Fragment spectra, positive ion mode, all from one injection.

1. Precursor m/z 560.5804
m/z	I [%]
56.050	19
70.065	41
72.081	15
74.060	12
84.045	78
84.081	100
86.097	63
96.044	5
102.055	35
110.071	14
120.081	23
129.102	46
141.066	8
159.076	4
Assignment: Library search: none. Formula: undetermined. Fragments with one fitting formula: 141.066 C6H9N2O2+, 129.102 C6H13N2O+, 120.081 C8H10N+, 110.071 C5H8N3+, 102.055 C4H8NO2+, 86.097 C5H12N+, 84.081 C5H10N+, 84.045 C4H6NO+, 74.060 C3H8NO+, 72.081 C4H10N+, 70.065 C4H8N+, 56.050 C3H6N+. RT = 6.1 min

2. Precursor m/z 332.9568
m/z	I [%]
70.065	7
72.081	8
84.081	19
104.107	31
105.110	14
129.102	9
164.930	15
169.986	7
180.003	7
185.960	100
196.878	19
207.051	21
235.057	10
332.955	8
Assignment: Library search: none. Formula: undetermined. Fragments with one fitting formula: 129.102 C6H13N2O+, 104.107 C5H14NO+, 84.081 C5H10N+, 72.081 C4H10N+, 70.065 C4H8N+. RT = 0.3 min

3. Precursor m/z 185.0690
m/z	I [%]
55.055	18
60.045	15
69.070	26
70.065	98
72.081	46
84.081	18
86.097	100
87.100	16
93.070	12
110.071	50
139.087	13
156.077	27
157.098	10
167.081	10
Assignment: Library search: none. Formula: undetermined. Fragments with one fitting formula: 110.071 C5H8N3+, 93.070 C7H9+, 72.081 C4H10N+, 70.065 C4H8N+, 69.070 C5H9+, 60.045 C2H6NO+, 55.055 C4H7+. RT = 0.5 min

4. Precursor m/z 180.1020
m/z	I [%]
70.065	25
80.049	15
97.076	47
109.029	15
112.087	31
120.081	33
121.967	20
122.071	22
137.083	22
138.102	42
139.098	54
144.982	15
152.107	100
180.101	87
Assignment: Ion formula C10H14NO2+; adduct and structure open. RT = 4.7 min

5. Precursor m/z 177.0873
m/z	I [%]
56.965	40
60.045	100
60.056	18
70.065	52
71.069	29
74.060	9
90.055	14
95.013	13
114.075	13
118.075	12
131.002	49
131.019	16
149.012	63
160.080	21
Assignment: Ion C6H13N2O4+, likely [M+H]+ of C6H12N2O4; structure open. RT = 0.4 min

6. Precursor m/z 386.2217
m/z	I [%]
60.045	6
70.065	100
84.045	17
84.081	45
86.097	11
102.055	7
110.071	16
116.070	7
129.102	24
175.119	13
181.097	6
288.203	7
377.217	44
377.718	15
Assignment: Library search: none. Formula: undetermined. Fragments with one fitting formula: 129.102 C6H13N2O+, 116.070 C5H10NO2+, 110.071 C5H8N3+, 102.055 C4H8NO2+, 86.097 C5H12N+, 84.081 C5H10N+, 84.045 C4H6NO+, 70.065 C4H8N+, 60.045 C2H6NO+. RT = 2.0 min

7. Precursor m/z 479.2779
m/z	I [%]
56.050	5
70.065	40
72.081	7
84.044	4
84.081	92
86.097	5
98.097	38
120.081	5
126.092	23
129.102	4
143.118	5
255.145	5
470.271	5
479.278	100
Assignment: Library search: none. Formula: undetermined. Fragments with one fitting formula: 143.118 C7H15N2O+, 126.092 C7H12NO+, 120.081 C8H10N+, 98.097 C6H12N+, 86.097 C5H12N+, 84.081 C5H10N+, 72.081 C4H10N+, 70.065 C4H8N+, 56.050 C3H6N+. RT = 1.0 min

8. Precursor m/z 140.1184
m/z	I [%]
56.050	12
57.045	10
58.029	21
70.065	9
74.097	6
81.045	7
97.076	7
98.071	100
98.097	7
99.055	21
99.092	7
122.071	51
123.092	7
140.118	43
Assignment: Ion C7H14N3+, likely [M+H]+ of C7H13N3; structure open. Estimated probability 0.86. RT = 4.4 min.
Peak assignments: m/z 56.050 C3H6N+ (C4H8N2 lost); m/z 57.045 C2H5N2+ (C5H9N lost); m/z 70.065 C4H8N+ (C3H6N2 lost); m/z 74.097 C4H12N+ (C3H2N2 lost); m/z 81.045 C4H5N2+ (C3H9N lost); m/z 97.076 C5H9N2+ (C2H5N lost); m/z 98.071 C4H8N3+ (C3H6 lost); m/z 98.097 C6H12N+ (CH2N2 lost); m/z 99.092 C5H11N2+ (C2H3N lost); m/z 123.092 C7H11N2+ (NH3 lost); m/z 140.118 C7H14N3+ precursor

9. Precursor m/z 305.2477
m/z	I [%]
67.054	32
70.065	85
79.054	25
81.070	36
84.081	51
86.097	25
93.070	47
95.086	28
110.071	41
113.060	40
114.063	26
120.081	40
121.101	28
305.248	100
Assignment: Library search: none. Formula: undetermined. Fragments with one fitting formula: 121.101 C9H13+, 113.060 C6H9O2+, 95.086 C7H11+, 93.070 C7H9+, 86.097 C5H12N+, 84.081 C5H10N+, 81.070 C6H9+, 79.054 C6H7+, 70.065 C4H8N+, 67.054 C5H7+. RT = 1.0 min

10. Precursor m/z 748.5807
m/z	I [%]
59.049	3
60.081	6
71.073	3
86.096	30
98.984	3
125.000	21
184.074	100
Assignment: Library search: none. Formula: undetermined. Fragments with one fitting formula: 86.096 C5H12N+, 60.081 C3H10N+. RT = 3.6 min

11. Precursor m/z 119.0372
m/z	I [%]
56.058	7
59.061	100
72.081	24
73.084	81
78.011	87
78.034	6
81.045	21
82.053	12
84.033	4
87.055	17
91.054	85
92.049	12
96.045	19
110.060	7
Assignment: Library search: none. Formula: undetermined. Fragments with one fitting formula: 78.034 C5H4N+, 59.061 C2H7N2+. RT = 4.7 min

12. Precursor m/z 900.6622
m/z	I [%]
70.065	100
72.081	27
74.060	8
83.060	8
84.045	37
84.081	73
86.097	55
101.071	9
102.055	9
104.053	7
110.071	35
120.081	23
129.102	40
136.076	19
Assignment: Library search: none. Formula: undetermined. Fragments with one fitting formula: 136.076 C8H10NO+, 129.102 C6H13N2O+, 120.081 C8H10N+, 110.071 C5H8N3+, 102.055 C4H8NO2+, 101.071 C4H9N2O+, 86.097 C5H12N+, 84.081 C5H10N+, 84.045 C4H6NO+, 83.060 C4H7N2+, 74.060 C3H8NO+, 72.081 C4H10N+, 70.065 C4H8N+. RT = 6.1 min

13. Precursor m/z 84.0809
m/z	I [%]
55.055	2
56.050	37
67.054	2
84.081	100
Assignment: Ion formula C5H10N+; adduct and structure open. This scan alone may not settle the call. Estimated probability 0.98. RT = 1.1 min.
Peak assignments: m/z 55.055 C4H7+ (CH3N lost); m/z 56.050 C3H6N+ (C2H4 lost); m/z 67.054 C5H7+ (NH3 lost); m/z 84.081 C5H10N+ precursor

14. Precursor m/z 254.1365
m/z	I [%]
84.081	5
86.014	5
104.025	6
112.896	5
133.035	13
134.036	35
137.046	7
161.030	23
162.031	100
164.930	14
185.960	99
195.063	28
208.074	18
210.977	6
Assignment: Ion formula C11H21NNaO4+; adduct and structure open. This ion alone may not settle the call. Much of the strong signal is not assigned to this ion. RT = 0.3 min

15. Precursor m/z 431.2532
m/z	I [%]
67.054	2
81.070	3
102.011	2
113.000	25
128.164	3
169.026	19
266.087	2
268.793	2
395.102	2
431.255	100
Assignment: Best ion formula, uncertain: C20H41NaO6P+. This scan alone may not settle the call. Estimated probability 0.71. RT = 4.8 min.
Peak assignments: m/z 67.054 C5H7+; m/z 81.070 C6H9+; m/z 431.255 C20H41NaO6P+ precursor
Candidates for C20H41O6P [M+Na]+, with the chance of each: 0.11 CCCCCCCCCCCCCCCC1OCC(COP(=O)(O)OC)O1 (in silico); 0.89 something else

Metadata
Sample origin: Mus musculus
Instrument: Q Exactive
Preparation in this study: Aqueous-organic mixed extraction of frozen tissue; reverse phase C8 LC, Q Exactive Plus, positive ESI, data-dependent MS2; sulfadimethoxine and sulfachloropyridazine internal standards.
Sample metadata: treatment: Trypanosoma cruzi infection; health: Chagas disease; time: 12 days post infection; method: reverse phase C8, positive ESI, Q Exactive Plus, ddMS2; material: cecum tissue
Project: Mice GIMap Large-Intestine Positive
